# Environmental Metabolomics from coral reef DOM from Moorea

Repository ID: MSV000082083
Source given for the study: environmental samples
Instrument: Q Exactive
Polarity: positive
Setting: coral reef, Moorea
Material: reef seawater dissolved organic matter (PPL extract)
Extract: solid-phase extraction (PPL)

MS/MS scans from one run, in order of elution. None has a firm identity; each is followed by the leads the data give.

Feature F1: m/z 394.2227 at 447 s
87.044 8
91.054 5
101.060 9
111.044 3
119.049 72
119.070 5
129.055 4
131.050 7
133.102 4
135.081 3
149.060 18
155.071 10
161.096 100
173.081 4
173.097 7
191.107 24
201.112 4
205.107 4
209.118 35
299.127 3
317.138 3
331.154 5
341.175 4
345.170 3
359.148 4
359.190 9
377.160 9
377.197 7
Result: By mass alone: 155.071 C8H11O3+, 119.070 C5H11O3+, 101.060 C5H9O2+, 87.044 C4H7O2+. Formula: undetermined. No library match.

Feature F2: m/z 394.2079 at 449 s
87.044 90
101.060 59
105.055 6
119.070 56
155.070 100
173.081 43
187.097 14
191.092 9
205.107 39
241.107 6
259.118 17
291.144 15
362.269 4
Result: By mass alone: 173.081 C8H13O4+, 155.070 C8H11O3+, 119.070 C5H11O3+, 105.055 C4H9O3+, 101.060 C5H9O2+, 87.044 C4H7O2+. Formula: undetermined. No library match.

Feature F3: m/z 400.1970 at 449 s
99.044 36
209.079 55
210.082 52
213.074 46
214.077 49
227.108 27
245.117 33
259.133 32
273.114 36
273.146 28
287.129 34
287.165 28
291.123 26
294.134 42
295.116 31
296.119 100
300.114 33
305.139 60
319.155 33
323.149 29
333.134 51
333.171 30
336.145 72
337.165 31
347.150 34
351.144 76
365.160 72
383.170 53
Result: By mass alone: 99.044 C5H7O2+. Formula: undetermined. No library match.

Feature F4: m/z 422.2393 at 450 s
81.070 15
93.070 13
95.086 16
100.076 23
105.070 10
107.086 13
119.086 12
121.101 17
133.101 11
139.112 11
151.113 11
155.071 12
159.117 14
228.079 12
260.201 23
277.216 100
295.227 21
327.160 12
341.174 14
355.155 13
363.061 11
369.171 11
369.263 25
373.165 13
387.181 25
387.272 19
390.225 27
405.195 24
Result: By mass alone: 159.117 C12H15+, 155.071 C8H11O3+, 139.112 C9H15O+, 133.101 C10H13+, 121.101 C9H13+, 119.086 C9H11+, 107.086 C8H11+, 105.070 C8H9+, 100.076 C5H10NO+, 95.086 C7H11+, 93.070 C7H9+, 81.070 C6H9+. Formula: undetermined. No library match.

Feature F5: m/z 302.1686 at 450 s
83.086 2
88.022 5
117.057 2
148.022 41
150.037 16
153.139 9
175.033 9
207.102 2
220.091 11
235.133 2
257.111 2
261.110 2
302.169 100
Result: Formula: undetermined. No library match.

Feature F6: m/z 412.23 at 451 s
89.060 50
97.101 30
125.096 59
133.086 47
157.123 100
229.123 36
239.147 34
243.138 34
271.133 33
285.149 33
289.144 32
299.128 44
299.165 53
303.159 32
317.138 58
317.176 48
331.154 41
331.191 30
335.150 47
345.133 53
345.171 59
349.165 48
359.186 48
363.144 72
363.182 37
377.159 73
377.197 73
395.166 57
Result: By mass alone: 157.123 C9H17O2+, 133.086 C6H13O3+, 125.096 C8H13O+, 97.101 C7H13+, 89.060 C4H9O2+. Commonly read as 133.086 (polyethylene glycol unit), 89.060 (polyethylene glycol unit), though other structures fit. Formula: undetermined. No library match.

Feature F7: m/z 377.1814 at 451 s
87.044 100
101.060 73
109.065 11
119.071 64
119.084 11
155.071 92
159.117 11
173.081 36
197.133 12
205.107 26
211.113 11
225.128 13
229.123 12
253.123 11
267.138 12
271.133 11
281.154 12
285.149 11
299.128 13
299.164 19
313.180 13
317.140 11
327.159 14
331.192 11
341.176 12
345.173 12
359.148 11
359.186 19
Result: By mass alone: 173.081 C8H13O4+, 159.117 C12H15+, 155.071 C8H11O3+, 119.071 C5H11O3+, 109.065 C7H9O+, 101.060 C5H9O2+, 87.044 C4H7O2+. Formula: undetermined. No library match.

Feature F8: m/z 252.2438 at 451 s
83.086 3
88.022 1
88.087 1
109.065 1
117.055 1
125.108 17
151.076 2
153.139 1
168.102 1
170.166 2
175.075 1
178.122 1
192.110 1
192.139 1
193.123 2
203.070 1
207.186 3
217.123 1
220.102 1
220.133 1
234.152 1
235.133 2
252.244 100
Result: By mass alone: 170.166 C9H20N3+, 153.139 C9H17N2+, 125.108 C7H13N2+, 83.086 C6H11+. Formula: undetermined. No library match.

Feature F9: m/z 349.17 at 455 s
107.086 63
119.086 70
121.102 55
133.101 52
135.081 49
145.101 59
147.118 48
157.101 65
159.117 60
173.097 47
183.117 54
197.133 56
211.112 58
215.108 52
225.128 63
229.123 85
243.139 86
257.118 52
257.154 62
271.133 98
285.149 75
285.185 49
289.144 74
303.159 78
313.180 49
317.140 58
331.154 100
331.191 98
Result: Probably not a sample metabolite as such: calcium adduct ion, CaC15H32NO3Cl+. Confidence 0.51.

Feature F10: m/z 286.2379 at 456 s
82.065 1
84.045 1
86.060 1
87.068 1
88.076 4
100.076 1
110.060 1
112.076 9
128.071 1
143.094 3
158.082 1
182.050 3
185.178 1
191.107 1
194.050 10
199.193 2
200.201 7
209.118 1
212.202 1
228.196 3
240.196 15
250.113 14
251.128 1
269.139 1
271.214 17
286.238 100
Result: By mass alone: 158.082 C7H12NO3+, 112.076 C6H10NO+, 88.076 C4H10NO+, 86.060 C4H8NO+, 82.065 C5H8N+. Formula: undetermined. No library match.

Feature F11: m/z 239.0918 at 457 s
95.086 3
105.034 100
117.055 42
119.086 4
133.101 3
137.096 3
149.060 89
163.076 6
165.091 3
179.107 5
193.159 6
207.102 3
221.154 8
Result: By mass alone: 117.055 C5H9O3+. Formula: undetermined. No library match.

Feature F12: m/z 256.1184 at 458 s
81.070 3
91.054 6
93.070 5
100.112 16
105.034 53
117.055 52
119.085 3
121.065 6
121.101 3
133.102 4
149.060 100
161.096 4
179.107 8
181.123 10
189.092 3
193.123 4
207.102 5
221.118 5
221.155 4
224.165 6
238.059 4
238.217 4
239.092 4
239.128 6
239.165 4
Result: By mass alone: 121.065 C8H9O+, 117.055 C5H9O3+, 100.112 C6H14N+, 93.070 C7H9+, 91.054 C7H7+. Formula: undetermined. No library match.

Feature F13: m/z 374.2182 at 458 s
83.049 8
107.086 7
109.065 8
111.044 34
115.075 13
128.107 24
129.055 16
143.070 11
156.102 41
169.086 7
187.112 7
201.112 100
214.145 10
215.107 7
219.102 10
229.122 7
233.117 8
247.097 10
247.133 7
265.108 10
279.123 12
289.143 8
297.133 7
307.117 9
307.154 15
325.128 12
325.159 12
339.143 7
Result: By mass alone: 169.086 C9H13O3+, 156.102 C8H14NO2+, 143.070 C7H11O3+, 129.055 C6H9O3+, 128.107 C7H14NO+, 115.075 C6H11O2+, 111.044 C6H7O2+, 109.065 C7H9O+, 107.086 C8H11+, 83.049 C5H7O+. Formula: undetermined. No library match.

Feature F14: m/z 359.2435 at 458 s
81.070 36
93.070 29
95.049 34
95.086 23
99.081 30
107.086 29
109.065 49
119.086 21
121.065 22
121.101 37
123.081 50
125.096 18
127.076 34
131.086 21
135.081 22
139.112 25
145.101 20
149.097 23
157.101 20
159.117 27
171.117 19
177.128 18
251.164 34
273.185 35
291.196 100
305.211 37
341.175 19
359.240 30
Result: By mass alone: 159.117 C12H15+, 157.101 C12H13+, 149.097 C10H13O+, 145.101 C11H13+, 139.112 C9H15O+, 135.081 C9H11O+, 131.086 C10H11+, 127.076 C7H11O2+, 125.096 C8H13O+, 123.081 C8H11O+, 121.101 C9H13+, 121.065 C8H9O+, 119.086 C9H11+, 109.065 C7H9O+, 107.086 C8H11+, 99.081 C6H11O+, 95.086 C7H11+, 95.049 C6H7O+, 93.070 C7H9+, 81.070 C6H9+. Formula: undetermined. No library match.

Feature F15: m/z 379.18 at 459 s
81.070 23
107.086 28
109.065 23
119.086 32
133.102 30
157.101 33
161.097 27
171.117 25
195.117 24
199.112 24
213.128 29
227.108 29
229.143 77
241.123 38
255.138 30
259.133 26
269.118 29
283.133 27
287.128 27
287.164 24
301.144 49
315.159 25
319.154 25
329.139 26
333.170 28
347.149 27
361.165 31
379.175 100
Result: Probably not a sample metabolite as such: calcium adduct ion, CaC16H34NO4Cl+. Confidence 0.55.

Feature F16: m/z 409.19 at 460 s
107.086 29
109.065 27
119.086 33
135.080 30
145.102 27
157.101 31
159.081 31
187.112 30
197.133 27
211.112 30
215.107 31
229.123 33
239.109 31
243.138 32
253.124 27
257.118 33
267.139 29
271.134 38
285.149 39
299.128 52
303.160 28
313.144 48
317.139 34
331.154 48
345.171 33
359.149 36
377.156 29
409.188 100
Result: Probably not a sample metabolite as such: calcium adduct ion, CaC17H36NO5Cl+. Confidence 0.66.

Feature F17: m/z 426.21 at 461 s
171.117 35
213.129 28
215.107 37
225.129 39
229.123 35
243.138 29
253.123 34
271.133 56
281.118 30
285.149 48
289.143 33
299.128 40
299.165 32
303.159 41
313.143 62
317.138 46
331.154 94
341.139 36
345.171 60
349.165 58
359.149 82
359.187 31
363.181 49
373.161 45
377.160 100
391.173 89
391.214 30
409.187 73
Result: By mass alone: 171.117 C13H15+. Formula: undetermined. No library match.

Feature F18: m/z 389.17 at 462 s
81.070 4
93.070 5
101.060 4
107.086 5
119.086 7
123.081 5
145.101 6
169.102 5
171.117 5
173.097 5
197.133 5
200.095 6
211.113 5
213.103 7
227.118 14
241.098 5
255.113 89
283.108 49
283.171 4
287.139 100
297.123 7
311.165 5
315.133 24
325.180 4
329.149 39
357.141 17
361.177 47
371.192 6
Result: By mass alone: 145.101 C11H13+, 119.086 C9H11+, 107.086 C8H11+. Formula: undetermined. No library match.

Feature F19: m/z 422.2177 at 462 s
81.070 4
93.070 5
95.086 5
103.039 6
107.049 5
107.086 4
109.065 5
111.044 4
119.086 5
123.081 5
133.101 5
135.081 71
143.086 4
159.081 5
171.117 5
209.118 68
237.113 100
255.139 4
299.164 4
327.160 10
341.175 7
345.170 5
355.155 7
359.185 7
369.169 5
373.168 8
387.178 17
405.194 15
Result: By mass alone: 135.081 C9H11O+, 133.101 C10H13+, 123.081 C8H11O+, 107.049 C7H7O+, 103.039 C4H7O3+. Formula: undetermined. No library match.
